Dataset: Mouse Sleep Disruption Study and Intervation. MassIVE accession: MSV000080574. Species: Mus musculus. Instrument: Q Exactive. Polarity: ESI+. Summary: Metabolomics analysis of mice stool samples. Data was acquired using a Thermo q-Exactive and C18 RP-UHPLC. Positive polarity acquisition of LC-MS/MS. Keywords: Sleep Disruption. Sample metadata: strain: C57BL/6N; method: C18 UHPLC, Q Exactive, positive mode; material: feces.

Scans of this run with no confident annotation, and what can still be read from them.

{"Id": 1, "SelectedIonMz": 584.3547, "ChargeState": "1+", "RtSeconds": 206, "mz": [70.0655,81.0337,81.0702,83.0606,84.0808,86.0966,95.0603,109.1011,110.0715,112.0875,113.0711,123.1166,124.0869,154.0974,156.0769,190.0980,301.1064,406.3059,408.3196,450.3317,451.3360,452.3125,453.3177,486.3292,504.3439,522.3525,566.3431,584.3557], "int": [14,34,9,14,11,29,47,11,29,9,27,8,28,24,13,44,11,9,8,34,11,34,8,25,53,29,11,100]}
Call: Neutral losses: H2O to 566.3431, C5H8O4 to 452.3125. By mass alone: 154.0974 C7H12N3O+, 124.0869 C6H10N3+, 123.1166 C9H15+, 113.0711 C5H9N2O+, 109.1011 C8H13+, 95.0603 C5H7N2+, 86.0966 C5H12N+, 84.0808 C5H10N+, 83.0606 C4H7N2+, 81.0702 C6H9+, 81.0337 C5H5O+, 70.0655 C4H8N+. Often a marker: 86.0966 (leucine or isoleucine immonium), 84.0808 (lysine or pipecolate immonium), 70.0655 (proline immonium); isomers are possible. Candidate ion formulas, none certain: C29H50N3O9+, score 0.38. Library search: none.

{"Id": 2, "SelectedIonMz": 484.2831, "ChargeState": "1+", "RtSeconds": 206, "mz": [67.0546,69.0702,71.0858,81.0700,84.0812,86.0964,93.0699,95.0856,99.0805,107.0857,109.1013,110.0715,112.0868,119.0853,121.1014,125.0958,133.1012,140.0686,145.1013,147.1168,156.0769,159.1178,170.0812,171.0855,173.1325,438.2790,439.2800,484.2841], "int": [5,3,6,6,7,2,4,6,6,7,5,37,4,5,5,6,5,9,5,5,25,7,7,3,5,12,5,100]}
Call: Neutral losses: CH2O2 to 438.2790. By mass alone: 173.1325 C13H17+, 159.1178 C12H15+, 147.1168 C11H15+, 145.1013 C11H13+, 133.1012 C10H13+, 119.0853 C9H11+, 112.0868 C5H10N3+, 109.1013 C8H13+, 107.0857 C8H11+, 95.0856 C7H11+, 93.0699 C7H9+, 86.0964 C5H12N+, 84.0812 C5H10N+, 81.0700 C6H9+, 71.0858 C5H11+, 69.0702 C5H9+, 67.0546 C5H7+. Often a marker: 84.0812 (lysine or pipecolate immonium); isomers are possible. Formula: undetermined. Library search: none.

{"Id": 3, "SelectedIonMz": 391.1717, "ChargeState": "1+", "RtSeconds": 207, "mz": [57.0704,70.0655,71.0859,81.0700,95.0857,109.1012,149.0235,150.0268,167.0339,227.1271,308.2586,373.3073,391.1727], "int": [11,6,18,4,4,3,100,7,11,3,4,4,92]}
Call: Candidate ion formulas, none certain: C16H27N2O9+, score 0.63. Top candidate: [M+H]+ of C16H26N2O9. Under C16H27N2O9+: main product ions: 167.0339 C8H7O4+, 149.0235 C8H5O3+, 71.0859 C5H11+, 70.0655 C4H8N+, 57.0704 C4H9+. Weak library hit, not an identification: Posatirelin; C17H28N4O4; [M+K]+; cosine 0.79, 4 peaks.

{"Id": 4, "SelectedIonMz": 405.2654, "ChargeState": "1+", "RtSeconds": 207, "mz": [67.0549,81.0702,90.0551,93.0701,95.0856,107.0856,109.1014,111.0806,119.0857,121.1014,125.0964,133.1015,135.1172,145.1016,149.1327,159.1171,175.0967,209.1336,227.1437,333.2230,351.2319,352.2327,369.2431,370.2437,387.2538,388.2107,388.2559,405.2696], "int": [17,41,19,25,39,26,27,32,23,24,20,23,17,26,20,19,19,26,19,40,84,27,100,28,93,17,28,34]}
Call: Best ion formula, uncertain: C24H37O5+. Likely class: Steroids and steroid derivatives. Confidence 0.80.
Fragment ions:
67.0549 = C5H7+
81.0702 = C6H9+
93.0701 = C7H9+
95.0856 = C7H11+
107.0856 = C8H11+
109.1014 = C8H13+
111.0806 = C7H11O+
119.0857 = C9H11+
125.0964 = C8H13O+
133.1015 = C10H13+
135.1172 = C10H15+
145.1016 = C11H13+
149.1327 = C11H17+
159.1171 = C12H15+
175.0967 = C8H15O4+
209.1336 = C16H17+ (loss of C8H20O5)
227.1437 = C16H19O+ (loss of C8H18O4)
333.2230 = C24H29O+ (loss of H8O4)
351.2319 = C24H31O2+ (loss of 3 H2O)
369.2431 = C24H33O3+ (loss of 2 H2O)
387.2538 = C24H35O4+ (loss of H2O)

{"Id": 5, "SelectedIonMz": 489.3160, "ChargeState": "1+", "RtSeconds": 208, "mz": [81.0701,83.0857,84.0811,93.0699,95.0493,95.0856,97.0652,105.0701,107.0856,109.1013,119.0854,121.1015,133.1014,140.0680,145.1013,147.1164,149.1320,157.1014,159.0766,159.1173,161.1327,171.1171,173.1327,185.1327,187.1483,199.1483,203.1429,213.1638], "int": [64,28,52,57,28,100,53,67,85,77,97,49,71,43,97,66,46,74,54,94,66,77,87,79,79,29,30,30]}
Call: By mass alone: 173.1327 C13H17+, 171.1171 C13H15+, 161.1327 C12H17+, 159.1173 C12H15+, 159.0766 C6H11N2O3+, 157.1014 C12H13+, 149.1320 C11H17+, 147.1164 C11H15+, 145.1013 C11H13+, 133.1014 C10H13+, 119.0854 C9H11+, 109.1013 C8H13+, 107.0856 C8H11+, 105.0701 C8H9+, 97.0652 C6H9O+, 95.0856 C7H11+, 93.0699 C7H9+, 84.0811 C5H10N+, 83.0857 C6H11+, 81.0701 C6H9+. Often a marker: 84.0811 (lysine or pipecolate immonium); isomers are possible. Candidate ion formulas, none certain: C24H45N2O8+, score 0.16. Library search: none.

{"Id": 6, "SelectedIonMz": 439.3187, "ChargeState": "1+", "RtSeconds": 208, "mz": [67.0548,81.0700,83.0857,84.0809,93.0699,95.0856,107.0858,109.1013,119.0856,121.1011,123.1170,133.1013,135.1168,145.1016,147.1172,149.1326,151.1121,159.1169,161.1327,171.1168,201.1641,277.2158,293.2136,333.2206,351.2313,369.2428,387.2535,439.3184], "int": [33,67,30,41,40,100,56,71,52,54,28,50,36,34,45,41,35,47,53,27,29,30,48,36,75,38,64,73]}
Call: By mass alone: 171.1168 C13H15+, 161.1327 C12H17+, 159.1169 C12H15+, 151.1121 C10H15O+, 149.1326 C11H17+, 147.1172 C11H15+, 145.1016 C11H13+, 135.1168 C10H15+, 133.1013 C10H13+, 123.1170 C9H15+, 119.0856 C9H11+, 109.1013 C8H13+, 107.0858 C8H11+, 95.0856 C7H11+, 93.0699 C7H9+, 84.0809 C5H10N+, 83.0857 C6H11+, 81.0700 C6H9+, 67.0548 C5H7+. Often a marker: 84.0809 (lysine or pipecolate immonium); isomers are possible. Formula: undetermined. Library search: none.

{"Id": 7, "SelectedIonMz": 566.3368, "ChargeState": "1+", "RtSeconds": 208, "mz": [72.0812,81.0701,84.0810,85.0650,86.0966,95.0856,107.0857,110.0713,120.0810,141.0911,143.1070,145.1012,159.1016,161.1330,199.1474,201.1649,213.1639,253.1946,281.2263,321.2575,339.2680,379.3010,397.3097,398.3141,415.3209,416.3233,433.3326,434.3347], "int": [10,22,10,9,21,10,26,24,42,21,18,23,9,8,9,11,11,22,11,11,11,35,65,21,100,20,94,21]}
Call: Best ion formula, uncertain: C27H52NO9S+. Likely class: Steroids and steroid derivatives. Confidence 0.81.
Fragment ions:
81.0701 = C6H9+
85.0650 = C5H9O+
95.0856 = C7H11+
107.0857 = C8H11+
141.0911 = C8H13O2+
143.1070 = C8H15O2+
145.1012 = C11H13+
159.1016 = C8H15O3+
161.1330 = C12H17+
199.1474 = C15H19+
201.1649 = C15H21+
213.1639 = C16H21+
253.1946 = C19H25+
281.2263 = C21H29+
321.2575 = C24H33+
339.2680 = C24H35O+
433.3326 = C24H49O4S+ (loss of C3H3NO5)

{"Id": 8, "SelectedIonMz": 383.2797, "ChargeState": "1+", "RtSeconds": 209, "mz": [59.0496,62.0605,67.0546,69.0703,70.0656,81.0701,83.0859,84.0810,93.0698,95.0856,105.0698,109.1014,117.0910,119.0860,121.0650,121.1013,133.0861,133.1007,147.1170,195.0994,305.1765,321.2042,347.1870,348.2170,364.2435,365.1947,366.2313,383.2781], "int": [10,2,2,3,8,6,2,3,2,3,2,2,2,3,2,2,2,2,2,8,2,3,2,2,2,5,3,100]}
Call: By mass alone: 147.1170 C11H15+, 133.1007 C10H13+, 119.0860 C9H11+, 109.1014 C8H13+, 105.0698 C8H9+, 95.0856 C7H11+, 93.0698 C7H9+, 84.0810 C5H10N+, 83.0859 C6H11+, 81.0701 C6H9+, 70.0656 C4H8N+, 69.0703 C5H9+, 67.0546 C5H7+, 62.0605 C2H8NO+, 59.0496 C3H7O+. Often a marker: 84.0810 (lysine or pipecolate immonium), 70.0656 (proline immonium); isomers are possible. Formula: undetermined. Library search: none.

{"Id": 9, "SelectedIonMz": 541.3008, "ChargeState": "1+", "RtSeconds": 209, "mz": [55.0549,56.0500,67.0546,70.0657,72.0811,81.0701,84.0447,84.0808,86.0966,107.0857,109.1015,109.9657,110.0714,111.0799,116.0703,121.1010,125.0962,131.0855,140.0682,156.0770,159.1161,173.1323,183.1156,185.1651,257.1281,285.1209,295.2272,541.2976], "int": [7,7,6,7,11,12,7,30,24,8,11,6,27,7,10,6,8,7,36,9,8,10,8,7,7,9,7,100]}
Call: By mass alone: 173.1323 C13H17+, 159.1161 C12H15+, 131.0855 C10H11+, 116.0703 C5H10NO2+, 109.1015 C8H13+, 107.0857 C8H11+, 86.0966 C5H12N+, 84.0808 C5H10N+, 84.0447 C4H6NO+, 81.0701 C6H9+, 72.0811 C4H10N+, 70.0657 C4H8N+, 67.0546 C5H7+, 56.0500 C3H6N+, 55.0549 C4H7+. Often a marker: 86.0966 (leucine or isoleucine immonium), 84.0808 (lysine or pipecolate immonium), 84.0447 (glutamate or glutamine fragment); isomers are possible. Formula: undetermined. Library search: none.

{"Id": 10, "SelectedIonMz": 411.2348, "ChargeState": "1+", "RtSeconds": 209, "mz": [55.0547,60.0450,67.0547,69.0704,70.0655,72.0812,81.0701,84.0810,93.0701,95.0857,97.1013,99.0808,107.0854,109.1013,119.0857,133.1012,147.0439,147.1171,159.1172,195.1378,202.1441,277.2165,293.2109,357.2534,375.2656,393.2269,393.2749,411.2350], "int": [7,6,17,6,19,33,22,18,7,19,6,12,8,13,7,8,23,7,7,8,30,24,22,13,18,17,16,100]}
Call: By mass alone: 159.1172 C12H15+, 147.1171 C11H15+, 133.1012 C10H13+, 119.0857 C9H11+, 109.1013 C8H13+, 107.0854 C8H11+, 99.0808 C6H11O+, 97.1013 C7H13+, 95.0857 C7H11+, 93.0701 C7H9+, 84.0810 C5H10N+, 81.0701 C6H9+, 72.0812 C4H10N+, 70.0655 C4H8N+, 69.0704 C5H9+, 67.0547 C5H7+, 60.0450 C2H6NO+, 55.0547 C4H7+. Often a marker: 84.0810 (lysine or pipecolate immonium), 70.0655 (proline immonium); isomers are possible. Formula: undetermined. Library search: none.

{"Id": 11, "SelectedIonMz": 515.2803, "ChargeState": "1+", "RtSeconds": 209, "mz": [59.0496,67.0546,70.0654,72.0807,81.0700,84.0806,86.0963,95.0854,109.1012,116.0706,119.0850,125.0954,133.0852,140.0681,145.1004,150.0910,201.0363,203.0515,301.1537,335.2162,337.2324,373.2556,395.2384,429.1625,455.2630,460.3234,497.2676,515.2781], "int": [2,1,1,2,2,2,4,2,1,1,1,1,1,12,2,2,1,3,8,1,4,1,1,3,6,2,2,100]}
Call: By mass alone: 145.1004 C11H13+, 119.0850 C9H11+, 116.0706 C5H10NO2+, 109.1012 C8H13+, 95.0854 C7H11+, 86.0963 C5H12N+, 84.0806 C5H10N+, 81.0700 C6H9+, 72.0807 C4H10N+, 70.0654 C4H8N+, 67.0546 C5H7+, 59.0496 C3H7O+. Often a marker: 86.0963 (leucine or isoleucine immonium), 84.0806 (lysine or pipecolate immonium); isomers are possible. Formula: undetermined. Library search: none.

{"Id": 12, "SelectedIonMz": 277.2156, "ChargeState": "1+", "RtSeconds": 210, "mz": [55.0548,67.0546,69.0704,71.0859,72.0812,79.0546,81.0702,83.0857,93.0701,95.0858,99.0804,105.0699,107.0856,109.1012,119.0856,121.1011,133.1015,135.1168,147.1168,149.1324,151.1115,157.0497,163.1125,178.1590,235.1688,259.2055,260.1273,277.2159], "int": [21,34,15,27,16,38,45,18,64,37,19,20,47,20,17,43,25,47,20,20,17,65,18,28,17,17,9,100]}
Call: The ion is C18H29O2+. Confidence 1.00.
Fragment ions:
55.0548 = C4H7+
67.0546 = C5H7+
69.0704 = C5H9+
71.0859 = C5H11+
79.0546 = C6H7+ (loss of C12H22O2)
81.0702 = C6H9+ (loss of C12H20O2)
83.0857 = C6H11+ (loss of C12H18O2)
93.0701 = C7H9+ (loss of C11H20O2)
95.0858 = C7H11+ (loss of C11H18O2)
99.0804 = C6H11O+ (loss of C12H18O)
105.0699 = C8H9+ (loss of C10H20O2)
107.0856 = C8H11+ (loss of C10H18O2)
109.1012 = C8H13+ (loss of C10H16O2)
119.0856 = C9H11+ (loss of C9H18O2)
133.1015 = C10H13+ (loss of C8H16O2)
135.1168 = C10H15+ (loss of C8H14O2)
147.1168 = C11H15+ (loss of C7H14O2)
149.1324 = C11H17+ (loss of C7H12O2)
151.1115 = C10H15O+ (loss of C8H14O)
163.1125 = C11H15O+ (loss of C7H14O)
235.1688 = C15H23O2+ (loss of C3H6)
259.2055 = C18H27O+ (loss of H2O)
277.2159 = precursor

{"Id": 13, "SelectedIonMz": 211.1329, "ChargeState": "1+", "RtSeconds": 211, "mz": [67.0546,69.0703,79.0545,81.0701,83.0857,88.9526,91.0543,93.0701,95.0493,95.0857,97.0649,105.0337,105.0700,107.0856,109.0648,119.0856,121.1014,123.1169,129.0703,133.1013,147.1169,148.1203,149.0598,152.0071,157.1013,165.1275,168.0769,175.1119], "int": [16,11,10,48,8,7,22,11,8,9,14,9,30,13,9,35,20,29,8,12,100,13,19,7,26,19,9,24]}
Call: Tentatively the lipid FA 12:2;O2 (C12H20O4, [M+H-H2O]+). Confidence 0.50.
Fragment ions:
67.0546 = C5H7+ (loss of C7H12O3)
69.0703 = C5H9+ (loss of C7H10O3)
79.0545 = C6H7+ (loss of C6H12O3)
81.0701 = C6H9+ (loss of C6H10O3)
83.0857 = C6H11+ (loss of C6H8O3)
91.0543 = C7H7+ (loss of C5H12O3)
93.0701 = C7H9+ (loss of C5H10O3)
95.0493 = C6H7O+ (loss of C6H12O2)
95.0857 = C7H11+ (loss of C5H8O3)
97.0649 = C6H9O+ (loss of C6H10O2)
105.0337 = C7H5O+ (loss of C5H14O2)
105.0700 = C8H9+ (loss of C4H10O3)
107.0856 = C8H11+ (loss of C4H8O3)
109.0648 = C7H9O+ (loss of C5H10O2)
119.0856 = C9H11+ (loss of C3H8O3)
123.1169 = C9H15+ (loss of C3H4O3)
129.0703 = C10H9+ (loss of C2H10O3)
133.1013 = C10H13+ (loss of C2H6O3)
147.1169 = C11H15+ (loss of CH2O2 + H2O)
149.0598 = C9H9O2+ (loss of C3H10O)
157.1013 = C12H13+ (loss of 3 H2O)
165.1275 = C11H17O+ (loss of CH2O2)
175.1119 = C12H15O+ (loss of 2 H2O)

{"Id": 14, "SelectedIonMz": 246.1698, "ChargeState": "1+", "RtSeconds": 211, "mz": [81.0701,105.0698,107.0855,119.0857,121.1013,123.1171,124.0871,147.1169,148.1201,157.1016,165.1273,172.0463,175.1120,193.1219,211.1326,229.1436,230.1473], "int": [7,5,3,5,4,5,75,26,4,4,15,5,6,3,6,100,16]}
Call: Tentatively the lipid FA 12:2;O2 (C12H20O4, [M+NH4]+). Confidence 0.58.
Fragment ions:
81.0701 = C6H9+ (loss of C6H15NO4)
105.0698 = C8H9+ (loss of C4H15NO4)
119.0857 = C9H11+ (loss of C3H13NO4)
123.1171 = C9H15+ (loss of C3H9NO4)
147.1169 = C11H15+ (loss of CH9NO4)
157.1016 = C12H13+ (loss of H11NO4)
165.1273 = C11H17O+ (loss of CH7NO3)
175.1120 = C12H15O+ (loss of H9NO3)
211.1326 = C12H19O3+ (loss of H2O + NH3)
229.1436 = C12H21O4+ (loss of NH3)

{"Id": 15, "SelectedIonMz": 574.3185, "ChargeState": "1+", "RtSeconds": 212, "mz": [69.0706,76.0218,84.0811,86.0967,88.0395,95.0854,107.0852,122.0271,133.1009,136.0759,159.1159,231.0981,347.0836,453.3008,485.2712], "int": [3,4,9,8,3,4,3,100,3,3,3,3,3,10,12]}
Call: By mass alone: 86.0967 C5H12N+, 84.0811 C5H10N+. Candidate ion formulas, none certain: C32H48NO6S+, score 0.14. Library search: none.

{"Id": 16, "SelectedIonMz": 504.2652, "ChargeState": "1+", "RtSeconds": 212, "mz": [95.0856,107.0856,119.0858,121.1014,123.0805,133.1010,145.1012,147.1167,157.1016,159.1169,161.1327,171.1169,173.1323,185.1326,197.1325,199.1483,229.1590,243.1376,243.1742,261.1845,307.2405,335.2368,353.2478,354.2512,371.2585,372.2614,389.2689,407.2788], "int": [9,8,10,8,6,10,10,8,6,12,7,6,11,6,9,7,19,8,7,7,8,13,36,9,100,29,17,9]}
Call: The ion is C24H42NO8S+.

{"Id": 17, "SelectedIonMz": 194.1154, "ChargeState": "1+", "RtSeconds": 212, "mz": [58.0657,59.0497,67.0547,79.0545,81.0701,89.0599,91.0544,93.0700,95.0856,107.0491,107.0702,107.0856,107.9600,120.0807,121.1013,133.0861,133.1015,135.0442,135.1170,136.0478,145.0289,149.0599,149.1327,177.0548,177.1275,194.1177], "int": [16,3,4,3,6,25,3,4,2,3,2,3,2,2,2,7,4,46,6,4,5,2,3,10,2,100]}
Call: By mass alone: 95.0856 C7H11+, 89.0599 C4H9O2+, 81.0701 C6H9+, 67.0547 C5H7+, 59.0497 C3H7O+, 58.0657 C3H8N+. Often a marker: 89.0599 (polyethylene glycol unit); isomers are possible. Formula: undetermined. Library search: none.

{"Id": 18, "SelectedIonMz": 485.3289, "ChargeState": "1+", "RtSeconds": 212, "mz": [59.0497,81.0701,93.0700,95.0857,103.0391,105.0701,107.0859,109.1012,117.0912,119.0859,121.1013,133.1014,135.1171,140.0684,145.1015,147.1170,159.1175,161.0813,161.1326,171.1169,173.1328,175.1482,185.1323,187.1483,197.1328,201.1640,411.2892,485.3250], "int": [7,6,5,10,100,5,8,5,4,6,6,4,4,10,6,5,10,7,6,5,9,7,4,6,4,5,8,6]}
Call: Best ion formula, uncertain: C30H45O5+. This scan alone may not settle the call. Confidence 0.87.
Fragment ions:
59.0497 = C3H7O+
81.0701 = C6H9+
93.0700 = C7H9+
95.0857 = C7H11+
103.0391 = C4H7O3+
105.0701 = C8H9+
107.0859 = C8H11+
109.1012 = C8H13+
117.0912 = C6H13O2+
119.0859 = C9H11+
133.1014 = C10H13+
135.1171 = C10H15+
145.1015 = C11H13+
147.1170 = C11H15+
159.1175 = C12H15+
161.0813 = C7H13O4+
161.1326 = C12H17+
171.1169 = C13H15+
173.1328 = C13H17+
175.1482 = C13H19+
187.1483 = C14H19+
197.1328 = C15H17+
201.1640 = C15H21+
411.2892 = C27H39O3+ (loss of C3H6O2)
485.3250 = precursor

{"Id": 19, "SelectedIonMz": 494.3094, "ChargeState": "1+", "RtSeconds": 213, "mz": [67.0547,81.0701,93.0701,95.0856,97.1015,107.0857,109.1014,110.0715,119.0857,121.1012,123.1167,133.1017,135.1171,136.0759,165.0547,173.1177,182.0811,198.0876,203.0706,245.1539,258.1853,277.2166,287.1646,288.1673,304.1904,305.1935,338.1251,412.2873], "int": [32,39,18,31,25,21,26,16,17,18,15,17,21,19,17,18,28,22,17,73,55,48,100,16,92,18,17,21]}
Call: C27H44NO7+; most likely C27H43NO7 as [M+H]+. No structure assigned. This scan alone may not settle the call. Confidence 0.79.
Fragment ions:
67.0547 = C5H7+
81.0701 = C6H9+
93.0701 = C7H9+
95.0856 = C7H11+
97.1015 = C7H13+
107.0857 = C8H11+
109.1014 = C8H13+
119.0857 = C9H11+
123.1167 = C9H15+
133.1017 = C10H13+
135.1171 = C10H15+
136.0759 = C8H10NO+
165.0547 = C9H9O3+
173.1177 = C9H17O3+
182.0811 = C9H12NO3+
203.0706 = C12H11O3+
245.1539 = C16H21O2+
258.1853 = C17H24NO+
277.2166 = C18H29O2+
287.1646 = C18H23O3+
304.1904 = C18H26NO3+ (loss of C9H18O4)
338.1251 = C16H20NO7+ (loss of C11H24)
412.2873 = C26H38NO3+ (loss of CH6O4)
